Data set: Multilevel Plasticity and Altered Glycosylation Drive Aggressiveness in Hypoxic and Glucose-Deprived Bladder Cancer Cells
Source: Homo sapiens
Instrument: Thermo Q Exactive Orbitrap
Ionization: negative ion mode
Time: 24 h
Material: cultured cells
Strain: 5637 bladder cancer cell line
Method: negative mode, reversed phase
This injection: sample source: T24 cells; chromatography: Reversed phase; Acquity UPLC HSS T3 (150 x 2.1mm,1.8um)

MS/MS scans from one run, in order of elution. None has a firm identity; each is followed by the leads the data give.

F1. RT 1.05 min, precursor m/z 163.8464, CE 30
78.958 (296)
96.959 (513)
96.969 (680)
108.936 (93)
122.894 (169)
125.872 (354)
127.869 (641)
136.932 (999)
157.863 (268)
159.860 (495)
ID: Reads as inorganic or metal-containing ion.

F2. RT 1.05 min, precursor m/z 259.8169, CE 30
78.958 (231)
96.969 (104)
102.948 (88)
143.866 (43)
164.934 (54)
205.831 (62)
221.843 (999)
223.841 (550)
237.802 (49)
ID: Reads as inorganic or metal-containing ion.

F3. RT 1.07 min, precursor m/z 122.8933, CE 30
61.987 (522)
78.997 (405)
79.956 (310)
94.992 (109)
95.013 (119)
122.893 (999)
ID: Reads as inorganic or metal-containing ion.

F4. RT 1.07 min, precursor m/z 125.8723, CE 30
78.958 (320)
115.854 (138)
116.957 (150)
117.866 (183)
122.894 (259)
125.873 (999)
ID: Reads as inorganic or metal-containing ion.

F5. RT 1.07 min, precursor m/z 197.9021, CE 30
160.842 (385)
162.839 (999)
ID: Reads as inorganic or metal-containing ion. The spectrum may be mixed.

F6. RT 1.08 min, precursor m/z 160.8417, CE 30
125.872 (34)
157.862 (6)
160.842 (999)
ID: Reads as inorganic or metal-containing ion. A better scan would help confirm this.

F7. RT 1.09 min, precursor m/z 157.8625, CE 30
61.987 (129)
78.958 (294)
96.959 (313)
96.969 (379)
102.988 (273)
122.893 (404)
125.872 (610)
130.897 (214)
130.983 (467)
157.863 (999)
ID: Reads as inorganic or metal-containing ion.

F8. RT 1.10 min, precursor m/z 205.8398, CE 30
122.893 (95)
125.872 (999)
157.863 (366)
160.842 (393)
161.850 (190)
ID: Reads as inorganic or metal-containing ion.

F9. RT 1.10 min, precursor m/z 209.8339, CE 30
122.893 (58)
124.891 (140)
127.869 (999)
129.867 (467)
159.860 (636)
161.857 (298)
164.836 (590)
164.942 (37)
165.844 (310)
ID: Reads as inorganic or metal-containing ion.

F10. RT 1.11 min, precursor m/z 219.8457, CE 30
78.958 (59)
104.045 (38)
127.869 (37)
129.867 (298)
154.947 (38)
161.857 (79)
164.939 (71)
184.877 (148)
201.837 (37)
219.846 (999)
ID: Reads as inorganic or metal-containing ion.

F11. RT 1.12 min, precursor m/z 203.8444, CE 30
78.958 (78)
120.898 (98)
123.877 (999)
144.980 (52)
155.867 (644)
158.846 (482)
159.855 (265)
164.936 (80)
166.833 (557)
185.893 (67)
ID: Reads as inorganic or metal-containing ion.

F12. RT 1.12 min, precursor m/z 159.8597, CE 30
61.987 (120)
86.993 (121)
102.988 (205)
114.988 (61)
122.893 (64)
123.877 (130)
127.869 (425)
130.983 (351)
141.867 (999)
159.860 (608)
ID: Reads as inorganic or metal-containing ion. The spectrum may be mixed.

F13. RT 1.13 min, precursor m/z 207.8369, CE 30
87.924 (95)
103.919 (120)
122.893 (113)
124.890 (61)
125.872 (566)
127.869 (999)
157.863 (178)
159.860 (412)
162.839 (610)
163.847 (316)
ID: Reads as inorganic or metal-containing ion.

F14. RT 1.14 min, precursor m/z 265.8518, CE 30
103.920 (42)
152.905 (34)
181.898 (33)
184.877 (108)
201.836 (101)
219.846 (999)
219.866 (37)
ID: Reads as inorganic or metal-containing ion.

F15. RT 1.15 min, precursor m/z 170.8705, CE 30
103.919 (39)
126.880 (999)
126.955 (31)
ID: Reads as inorganic or metal-containing ion.

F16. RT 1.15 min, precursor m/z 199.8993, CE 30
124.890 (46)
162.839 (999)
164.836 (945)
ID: Reads as inorganic or metal-containing ion. The spectrum may be mixed.

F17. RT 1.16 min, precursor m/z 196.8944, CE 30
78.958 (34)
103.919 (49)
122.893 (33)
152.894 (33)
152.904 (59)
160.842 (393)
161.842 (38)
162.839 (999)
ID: Reads as inorganic or metal-containing ion. The spectrum may be mixed.

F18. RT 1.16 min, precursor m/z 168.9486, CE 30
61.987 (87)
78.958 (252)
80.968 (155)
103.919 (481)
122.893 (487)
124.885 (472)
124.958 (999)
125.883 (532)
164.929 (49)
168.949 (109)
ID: Reads as inorganic or metal-containing ion.

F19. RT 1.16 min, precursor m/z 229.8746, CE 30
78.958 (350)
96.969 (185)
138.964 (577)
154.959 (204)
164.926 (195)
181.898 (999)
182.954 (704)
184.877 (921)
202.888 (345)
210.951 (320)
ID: Reads as inorganic or metal-containing ion.

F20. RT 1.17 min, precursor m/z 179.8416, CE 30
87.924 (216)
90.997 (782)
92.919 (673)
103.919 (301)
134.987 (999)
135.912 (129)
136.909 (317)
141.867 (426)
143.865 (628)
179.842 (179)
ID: Reads as inorganic or metal-containing ion.

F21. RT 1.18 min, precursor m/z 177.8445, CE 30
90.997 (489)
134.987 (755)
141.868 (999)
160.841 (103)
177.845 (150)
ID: Reads as inorganic or metal-containing ion.

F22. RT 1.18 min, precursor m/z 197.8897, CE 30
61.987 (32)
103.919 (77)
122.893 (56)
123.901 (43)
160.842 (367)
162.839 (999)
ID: Reads as inorganic or metal-containing ion. The spectrum may be mixed.

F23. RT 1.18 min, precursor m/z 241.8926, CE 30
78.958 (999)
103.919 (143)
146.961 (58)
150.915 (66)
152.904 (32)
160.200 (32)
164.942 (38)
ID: Reads as inorganic or metal-containing ion.

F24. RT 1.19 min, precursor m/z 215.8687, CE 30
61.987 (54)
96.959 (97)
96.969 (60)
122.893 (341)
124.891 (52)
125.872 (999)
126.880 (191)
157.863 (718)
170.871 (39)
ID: Reads as inorganic or metal-containing ion.

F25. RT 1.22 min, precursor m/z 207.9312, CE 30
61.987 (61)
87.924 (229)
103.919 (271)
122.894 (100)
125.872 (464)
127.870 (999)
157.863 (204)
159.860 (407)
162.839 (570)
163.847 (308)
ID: Reads as inorganic or metal-containing ion. The spectrum may be mixed.

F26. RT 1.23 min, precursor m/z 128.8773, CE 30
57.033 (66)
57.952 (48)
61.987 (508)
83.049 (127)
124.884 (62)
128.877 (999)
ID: Reads as inorganic or metal-containing ion.

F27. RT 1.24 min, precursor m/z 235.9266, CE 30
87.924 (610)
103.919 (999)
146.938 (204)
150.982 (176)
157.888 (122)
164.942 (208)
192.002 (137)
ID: Reads as inorganic or metal-containing ion.

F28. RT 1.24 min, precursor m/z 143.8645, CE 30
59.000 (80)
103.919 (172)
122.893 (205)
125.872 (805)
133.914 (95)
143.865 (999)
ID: Reads as inorganic or metal-containing ion. The spectrum may be mixed.

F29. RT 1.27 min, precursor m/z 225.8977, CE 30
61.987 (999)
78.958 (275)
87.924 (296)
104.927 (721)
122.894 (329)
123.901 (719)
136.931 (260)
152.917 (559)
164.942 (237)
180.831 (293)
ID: Reads as inorganic or metal-containing ion.

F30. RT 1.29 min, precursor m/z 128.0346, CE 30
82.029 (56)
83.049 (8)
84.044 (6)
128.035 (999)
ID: Losses from the precursor: CO2 to 84.044, CH2O2 to 82.029. Ion formula C5H6NO3-; adduct and structure open. A better scan would help confirm this.
